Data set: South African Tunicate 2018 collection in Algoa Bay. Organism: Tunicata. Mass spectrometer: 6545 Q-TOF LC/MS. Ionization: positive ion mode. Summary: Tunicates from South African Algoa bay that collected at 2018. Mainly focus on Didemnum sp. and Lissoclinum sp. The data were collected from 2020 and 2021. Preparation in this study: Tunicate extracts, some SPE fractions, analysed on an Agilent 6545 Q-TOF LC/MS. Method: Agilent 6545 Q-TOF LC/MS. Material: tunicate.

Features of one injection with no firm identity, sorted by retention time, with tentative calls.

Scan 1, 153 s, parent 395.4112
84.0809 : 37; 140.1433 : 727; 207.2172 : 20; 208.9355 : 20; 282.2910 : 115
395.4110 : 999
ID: Likely HALS: 61260-55-7, CC1(C)CC(NCCCCCCNC2CC(C)(C)NC(C)(C)C2)CC(C)(C)N1 (C24H50N4, [M+H]+).
Possible structures for C24H50N4 [M+H]+ (probability): HALS: 61260-55-7, CC1(C)CC(NCCCCCCNC2CC(C)(C)NC(C)(C)C2)CC(C)(C)N1: 74% | CC1NC(C)(C)CC(NCCCCCCNC2CC(C)(C)NC(C)C2C)C1C: 5% | other: 21%
Assigned peaks: m/z 84.0809 C5H10N+ tetrahydropyridinium (piperidine type) | m/z 140.1433 C9H18N+ (piece *C1CC(C)(C)NC(C)(C)C1) | m/z 282.2910 C17H36N3+ (loss of C7H15N) | m/z 395.4110 C24H51N4+ (precursor)

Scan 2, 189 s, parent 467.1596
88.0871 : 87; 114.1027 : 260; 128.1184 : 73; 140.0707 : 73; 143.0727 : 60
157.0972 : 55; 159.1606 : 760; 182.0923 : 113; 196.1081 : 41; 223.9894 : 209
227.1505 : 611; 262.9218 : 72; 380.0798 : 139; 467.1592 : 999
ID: Small ions: 159.1606 C7H19N4+, 88.0871 C3H10N3+. Ranked ion formulas (unconfirmed): C20H27N4O7S+ (93% of fragment height). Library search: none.

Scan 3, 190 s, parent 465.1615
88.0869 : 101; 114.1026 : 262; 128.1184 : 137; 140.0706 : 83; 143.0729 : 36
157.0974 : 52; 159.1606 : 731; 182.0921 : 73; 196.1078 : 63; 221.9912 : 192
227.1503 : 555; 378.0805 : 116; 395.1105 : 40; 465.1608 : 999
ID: Small ions: 159.1606 C7H19N4+, 88.0869 C3H10N3+. Ranked ion formulas (unconfirmed): C20H25N4O9+ (94% of fragment height). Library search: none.

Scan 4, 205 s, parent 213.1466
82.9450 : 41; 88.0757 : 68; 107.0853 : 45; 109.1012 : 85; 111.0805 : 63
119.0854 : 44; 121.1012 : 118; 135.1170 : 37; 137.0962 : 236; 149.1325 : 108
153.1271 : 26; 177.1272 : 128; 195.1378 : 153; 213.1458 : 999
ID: Small ions: 149.1325 C11H17+, 121.1012 C9H13+, 109.1012 C8H13+, 107.0853 C8H11+. Formula: undetermined. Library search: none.

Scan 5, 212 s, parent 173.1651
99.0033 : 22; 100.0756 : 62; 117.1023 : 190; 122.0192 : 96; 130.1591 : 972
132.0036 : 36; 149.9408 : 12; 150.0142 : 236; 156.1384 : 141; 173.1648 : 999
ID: Tentatively 1,1-dibutylurea, CCCCN(CCCC)C(N)=O (C9H20N2O, [M+H]+).
Possible structures for C9H20N2O [M+H]+ (probability): 1,1-dibutylurea, CCCCN(CCCC)C(N)=O: 53% | other: 47%
Assigned peaks: m/z 100.0756 C5H10NO+ (loss of C4H11N) | m/z 117.1023 C5H13N2O+ (loss of C4H8) | m/z 130.1591 C8H20N+ (loss of HNCO) | m/z 156.1384 C9H18NO+ (loss of NH3) | m/z 173.1648 C9H21N2O+ (precursor)

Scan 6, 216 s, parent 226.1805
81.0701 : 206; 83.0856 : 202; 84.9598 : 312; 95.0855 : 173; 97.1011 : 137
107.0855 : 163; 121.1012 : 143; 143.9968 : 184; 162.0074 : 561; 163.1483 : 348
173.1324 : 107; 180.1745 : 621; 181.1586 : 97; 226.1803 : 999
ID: Ion formula probably C13H24NO2+.
Assigned peaks: m/z 81.0701 C6H9+ (loss of C7H15NO2) | m/z 83.0856 C6H11+ (loss of C7H13NO2) | m/z 95.0855 C7H11+ (loss of C6H13NO2) | m/z 97.1011 C7H13+ (loss of C6H11NO2) | m/z 107.0855 C8H11+ (loss of C5H13NO2) | m/z 121.1012 C9H13+ (loss of C4H11NO2) | m/z 163.1483 C12H19+ (loss of CH5NO2) | m/z 173.1324 C13H17+ (loss of 2 H2O + NH3) | m/z 180.1745 C12H22N+ (loss of CH2O2) | m/z 181.1586 C12H21O+ (loss of CH3NO) | m/z 226.1803 C13H24NO2+ (precursor)

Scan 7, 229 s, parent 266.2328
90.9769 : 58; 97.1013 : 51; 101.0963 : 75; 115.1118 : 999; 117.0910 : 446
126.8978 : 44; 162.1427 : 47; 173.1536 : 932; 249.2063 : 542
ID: Likely Tri(propylene glycol) butyl ether, CCCCOCC(C)OCC(C)OCC(C)O (C13H28O4, [M+NH4]+). Likely class: Organooxygen compounds.
Possible structures for C13H28O4 [M+NH4]+ (probability): Tri(propylene glycol) butyl ether, CCCCOCC(C)OCC(C)OCC(C)O: 71% | 3-[3-(3-butoxypropoxy)propoxy]propan-1-ol, CCCCOCCCOCCCOCCCO: 8% | other: 21%
Assigned peaks: m/z 97.1013 C7H13+ (loss of C6H19NO4) | m/z 101.0963 C6H13O+ (loss of C7H19NO3) | m/z 115.1118 C7H15O+ (piece *C(C)COCCCC) | m/z 117.0910 C6H13O2+ (piece *CC(C)OCC(C)O) | m/z 173.1536 C10H21O2+ (piece *C(C)COC(C)COCCCC) | m/z 249.2063 C13H29O4+ (loss of NH3)

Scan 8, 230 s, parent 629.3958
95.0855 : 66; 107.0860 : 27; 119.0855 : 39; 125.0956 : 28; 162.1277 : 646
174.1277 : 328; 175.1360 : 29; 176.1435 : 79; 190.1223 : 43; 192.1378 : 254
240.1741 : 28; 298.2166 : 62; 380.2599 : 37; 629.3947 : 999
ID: Small ions: 174.1277 C12H16N+, 162.1277 C11H16N+, 119.0855 C9H11+, 95.0855 C7H11+. Formula: undetermined. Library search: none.
